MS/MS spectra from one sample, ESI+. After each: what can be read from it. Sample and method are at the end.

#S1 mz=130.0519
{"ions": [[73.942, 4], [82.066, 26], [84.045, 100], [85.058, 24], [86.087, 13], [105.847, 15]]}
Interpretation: C5H8NO3+; most likely C5H7NO3 as [M+H]+. No structure assigned. Confidence 0.82. RT = 121 s.
Peak assignments: 84.045: C4H6NO+ (loss of CH2O2)
Possible structures for C5H7NO3 [M+H]+ (probability): Pyroglutamic acid, O=C1CCC(C(=O)O)N1: 13% | something else: 87%

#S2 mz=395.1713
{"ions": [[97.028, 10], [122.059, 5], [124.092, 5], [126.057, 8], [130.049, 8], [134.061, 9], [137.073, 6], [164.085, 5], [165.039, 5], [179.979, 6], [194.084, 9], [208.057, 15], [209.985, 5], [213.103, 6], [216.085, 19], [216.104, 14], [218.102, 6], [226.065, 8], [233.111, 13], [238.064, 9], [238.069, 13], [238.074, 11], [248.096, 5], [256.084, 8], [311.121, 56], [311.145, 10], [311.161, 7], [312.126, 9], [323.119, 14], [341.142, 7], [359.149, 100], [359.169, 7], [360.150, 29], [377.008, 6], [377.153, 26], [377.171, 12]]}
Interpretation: Tentative composition C15H27N2O10+. Confidence 0.55. RT = 130 s.
Peak assignments: 97.028: C5H5O2+ | 122.059: C7H8NO+ | 126.057: C6H8NO2+ | 130.049: C5H8NO3+ | 134.061: C8H8NO+ | 165.039: C5H9O6+ | 179.979: C3H2NO8+ | 213.103: C13H13N2O+ (loss of C2H14O9) | 216.085: C9H14NO5+ (loss of C6H13NO5) | 216.104: C13H14NO2+ (loss of C2H13NO8) | 218.102: C9H16NO5+ (loss of C6H11NO5) | 233.111: C9H17N2O5+ (loss of C6H10O5) | 311.145: C11H23N2O8+ (loss of C4H4O2) | 341.142: C13H25O10+ (loss of C2H2N2) | 359.149: C15H23N2O8+ (loss of 2 H2O) | 377.153: C15H25N2O9+ (loss of H2O)

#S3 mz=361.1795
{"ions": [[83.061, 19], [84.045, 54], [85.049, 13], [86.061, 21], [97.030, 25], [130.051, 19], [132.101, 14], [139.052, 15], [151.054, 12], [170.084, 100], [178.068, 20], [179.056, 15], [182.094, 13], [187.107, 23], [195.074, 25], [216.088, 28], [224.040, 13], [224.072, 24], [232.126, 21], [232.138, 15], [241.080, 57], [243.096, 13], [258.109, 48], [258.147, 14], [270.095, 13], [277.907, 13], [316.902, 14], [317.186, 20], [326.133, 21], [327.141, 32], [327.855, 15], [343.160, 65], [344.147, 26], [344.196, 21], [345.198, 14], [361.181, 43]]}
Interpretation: Neutral losses: CO2 to 317.186. By mass alone: 97.030 C5H5O2+, 86.061 C4H8NO+, 84.045 C4H6NO+, 83.061 C4H7N2+. Often a marker: 84.045 (glutamate or glutamine fragment); isomers are possible. No formula scored well. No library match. RT = 135 s

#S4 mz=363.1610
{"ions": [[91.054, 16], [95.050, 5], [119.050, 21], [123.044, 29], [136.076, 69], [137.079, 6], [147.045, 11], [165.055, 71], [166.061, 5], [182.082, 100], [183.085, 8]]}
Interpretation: [2M+H]+ of C9H11NO3; best candidate, uncertain: Tyrosine, NC(Cc1ccc(O)cc1)C(=O)O. This ion alone may not settle the call. Confidence 0.66. RT = 141 s.
Peak assignments: 91.054: C7H7+ | 95.050: C6H7O+ | 119.050: C8H7O+ | 123.044: C7H7O2+ | 136.076: C8H10NO+ | 147.045: C9H7O2+ | 165.055: C9H9O3+ (loss of C9H14N2O3) | 182.082: C9H12NO3+ (loss of C9H11NO3)

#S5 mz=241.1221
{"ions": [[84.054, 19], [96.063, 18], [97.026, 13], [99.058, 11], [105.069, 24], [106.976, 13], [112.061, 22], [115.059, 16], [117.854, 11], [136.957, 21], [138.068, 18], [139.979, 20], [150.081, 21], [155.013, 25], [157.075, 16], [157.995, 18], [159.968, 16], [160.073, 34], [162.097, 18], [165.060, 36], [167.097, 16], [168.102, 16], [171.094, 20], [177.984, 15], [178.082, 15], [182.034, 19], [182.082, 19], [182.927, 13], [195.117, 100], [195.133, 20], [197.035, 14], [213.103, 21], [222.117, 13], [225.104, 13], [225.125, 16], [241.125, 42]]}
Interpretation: Neutral losses: CH2O2 to 195.117. By mass alone: 84.054 C3H6N3+. No formula scored well. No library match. RT = 147 s

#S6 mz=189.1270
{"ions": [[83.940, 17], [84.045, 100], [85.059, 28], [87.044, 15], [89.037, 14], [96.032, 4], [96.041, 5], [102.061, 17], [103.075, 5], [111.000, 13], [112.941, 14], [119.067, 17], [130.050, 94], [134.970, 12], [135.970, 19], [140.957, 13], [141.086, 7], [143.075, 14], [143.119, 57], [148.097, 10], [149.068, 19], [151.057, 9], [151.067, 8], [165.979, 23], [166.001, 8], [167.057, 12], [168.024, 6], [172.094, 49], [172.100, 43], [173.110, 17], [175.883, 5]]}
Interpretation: Ion formula C8H17N2O3+; adduct and structure open. A better scan would help confirm this. RT = 153 s

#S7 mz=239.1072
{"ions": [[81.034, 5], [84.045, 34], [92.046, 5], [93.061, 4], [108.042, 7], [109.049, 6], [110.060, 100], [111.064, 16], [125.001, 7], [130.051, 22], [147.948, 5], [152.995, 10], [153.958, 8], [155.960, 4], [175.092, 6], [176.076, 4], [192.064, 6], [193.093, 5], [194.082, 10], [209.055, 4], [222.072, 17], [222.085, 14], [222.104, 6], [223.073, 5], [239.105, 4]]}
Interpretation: C11H15N2O4+; most likely C11H14N2O4 as [M+H]+. No structure assigned. A better scan would help confirm this. Confidence 0.89. RT = 157 s.
Peak assignments: 81.034: C5H5O+ (loss of C6H10N2O3) | 84.045: C4H6NO+ (loss of C7H9NO3) | 109.049: C3H9O4+ (loss of C8H6N2) | 110.060: C6H8NO+ (loss of C5H7NO3) | 130.051: C5H8NO3+ (loss of C6H7NO) | 192.064: C10H10NO3+ (loss of CH5NO) | 194.082: C10H12NO3+ (loss of CH3NO) | 209.055: C9H9N2O4+ (loss of C2H6) | 239.105: C11H15N2O4+ precursor
Possible structures for C11H14N2O4 [M+H]+ (probability): gamma-Glutaminyl-4-hydroxybenzene, NC(CCC(=O)Nc1ccc(O)cc1)C(=O)O: 34% | 2-amino-5-(2-hydroxyanilino)-5-oxopentanoic acid, NC(CCC(=O)Nc1ccccc1O)C(=O)O: 6% | something else: 60%

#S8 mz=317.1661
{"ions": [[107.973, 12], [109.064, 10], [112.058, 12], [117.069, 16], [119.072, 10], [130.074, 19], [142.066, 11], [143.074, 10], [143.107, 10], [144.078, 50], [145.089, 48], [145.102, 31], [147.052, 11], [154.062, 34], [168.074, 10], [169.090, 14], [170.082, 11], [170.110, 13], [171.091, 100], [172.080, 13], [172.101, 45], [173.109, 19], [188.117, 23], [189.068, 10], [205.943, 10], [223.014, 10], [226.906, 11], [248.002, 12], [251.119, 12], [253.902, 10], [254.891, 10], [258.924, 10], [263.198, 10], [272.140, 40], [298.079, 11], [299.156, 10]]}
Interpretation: Neutral losses: CH3NO to 272.140. Formula candidates: C14H26N2O4P+ (79% of fragment height). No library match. RT = 158 s

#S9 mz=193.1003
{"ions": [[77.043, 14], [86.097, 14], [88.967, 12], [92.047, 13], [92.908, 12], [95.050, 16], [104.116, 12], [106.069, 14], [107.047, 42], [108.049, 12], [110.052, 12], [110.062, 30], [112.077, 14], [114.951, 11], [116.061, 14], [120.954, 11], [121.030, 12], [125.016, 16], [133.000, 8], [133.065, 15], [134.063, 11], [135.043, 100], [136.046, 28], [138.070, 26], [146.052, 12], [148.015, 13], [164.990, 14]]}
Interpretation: By mass alone: 110.062 C6H8NO+, 86.097 C5H12N+. Formula candidates: C10H13N2O2+ (47% of fragment height). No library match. RT = 164 s

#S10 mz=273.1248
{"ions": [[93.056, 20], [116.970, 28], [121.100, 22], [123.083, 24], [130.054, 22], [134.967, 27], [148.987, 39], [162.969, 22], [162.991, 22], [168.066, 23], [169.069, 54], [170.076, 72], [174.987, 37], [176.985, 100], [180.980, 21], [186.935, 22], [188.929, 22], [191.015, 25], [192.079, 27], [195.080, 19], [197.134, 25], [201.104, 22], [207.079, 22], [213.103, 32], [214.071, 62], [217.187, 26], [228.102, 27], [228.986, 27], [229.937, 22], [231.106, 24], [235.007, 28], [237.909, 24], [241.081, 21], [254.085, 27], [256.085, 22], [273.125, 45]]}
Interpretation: Neutral losses: CH3NO to 228.102, C2H4O2 to 213.103. No formula scored well. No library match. RT = 171 s

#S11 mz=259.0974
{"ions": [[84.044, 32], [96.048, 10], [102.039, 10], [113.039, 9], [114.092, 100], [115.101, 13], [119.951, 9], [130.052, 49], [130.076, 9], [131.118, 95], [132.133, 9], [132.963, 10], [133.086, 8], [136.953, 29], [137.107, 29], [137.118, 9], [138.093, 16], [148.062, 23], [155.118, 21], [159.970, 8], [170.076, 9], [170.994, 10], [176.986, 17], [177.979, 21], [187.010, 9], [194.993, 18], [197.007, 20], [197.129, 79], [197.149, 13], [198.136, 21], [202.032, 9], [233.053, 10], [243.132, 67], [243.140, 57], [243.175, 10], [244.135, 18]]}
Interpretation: Tentative composition C10H15N2O6+. A better scan would help confirm this. RT = 180 s

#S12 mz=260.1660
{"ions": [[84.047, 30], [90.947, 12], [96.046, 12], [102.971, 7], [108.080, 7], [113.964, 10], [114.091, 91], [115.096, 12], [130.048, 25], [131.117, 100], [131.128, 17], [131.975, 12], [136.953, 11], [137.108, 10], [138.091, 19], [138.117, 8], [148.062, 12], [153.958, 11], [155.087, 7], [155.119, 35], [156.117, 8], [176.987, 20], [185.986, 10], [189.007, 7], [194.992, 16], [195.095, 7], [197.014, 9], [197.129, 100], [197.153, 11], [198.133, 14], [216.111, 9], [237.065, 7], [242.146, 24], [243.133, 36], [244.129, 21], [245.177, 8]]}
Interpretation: Tentative composition C11H22N3O4+. A better scan would help confirm this. Confidence 0.74. RT = 181 s.
Peak assignments: 96.046: C5H6NO+ (loss of C6H16N2O3) | 108.080: C7H10N+ (loss of C4H12N2O4) | 114.091: C6H12NO+ (loss of C5H10N2O3) | 130.048: C5H8NO3+ (loss of C6H14N2O) | 131.117: C6H15N2O+ (loss of C5H7NO3) | 137.108: C8H13N2+ (loss of C3H9NO4) | 138.091: C8H12NO+ (loss of C3H10N2O3) | 148.062: C5H10NO4+ (loss of C6H12N2) | 155.119: C8H15N2O+ (loss of C3H7NO3) | 197.129: C10H17N2O2+ (loss of CH5NO2) | 243.133: C11H19N2O4+ (loss of NH3) | 244.129: C10H18N3O4+ (loss of CH4)

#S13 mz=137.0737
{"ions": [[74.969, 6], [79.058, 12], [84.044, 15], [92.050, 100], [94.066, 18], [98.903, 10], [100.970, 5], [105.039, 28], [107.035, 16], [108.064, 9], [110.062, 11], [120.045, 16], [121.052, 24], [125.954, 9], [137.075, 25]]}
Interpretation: Tentative composition C7H9N2O+. A better scan would help confirm this. Confidence 0.76. RT = 192 s.
Peak assignments: 84.044: C4H6NO+ (loss of C3H3N) | 92.050: C6H6N+ (loss of CH3NO) | 94.066: C6H8N+ (loss of HNCO) | 110.062: C6H8NO+ (loss of HCN) | 120.045: C7H6NO+ (loss of NH3)

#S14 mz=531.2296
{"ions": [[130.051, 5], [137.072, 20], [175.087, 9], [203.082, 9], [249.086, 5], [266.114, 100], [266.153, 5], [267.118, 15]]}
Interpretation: Formula candidates: C32H32N2NaO4+ (100% of fragment height). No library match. RT = 195 s

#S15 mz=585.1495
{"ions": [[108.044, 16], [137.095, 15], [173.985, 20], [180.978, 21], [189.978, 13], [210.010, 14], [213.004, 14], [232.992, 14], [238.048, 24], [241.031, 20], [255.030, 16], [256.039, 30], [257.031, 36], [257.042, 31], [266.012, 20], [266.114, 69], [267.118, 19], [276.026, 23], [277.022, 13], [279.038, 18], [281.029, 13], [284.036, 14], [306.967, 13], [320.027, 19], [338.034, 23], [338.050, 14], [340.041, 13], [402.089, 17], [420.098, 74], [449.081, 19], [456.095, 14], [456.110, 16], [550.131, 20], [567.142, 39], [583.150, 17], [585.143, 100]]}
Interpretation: No formula scored well. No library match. RT = 199 s

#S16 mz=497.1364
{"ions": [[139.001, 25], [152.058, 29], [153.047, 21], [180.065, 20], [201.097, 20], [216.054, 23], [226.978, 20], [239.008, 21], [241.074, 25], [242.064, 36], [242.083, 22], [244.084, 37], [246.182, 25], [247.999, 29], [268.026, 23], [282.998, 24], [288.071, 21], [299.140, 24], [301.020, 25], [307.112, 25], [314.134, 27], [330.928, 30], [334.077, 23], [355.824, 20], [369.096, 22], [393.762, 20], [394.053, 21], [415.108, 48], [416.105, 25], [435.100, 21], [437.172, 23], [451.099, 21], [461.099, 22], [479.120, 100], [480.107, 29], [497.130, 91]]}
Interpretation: Neutral losses: NH3 to 480.107, H2O to 479.120. Formula candidates: C20H25N4O9S+ (95% of fragment height). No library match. RT = 209 s
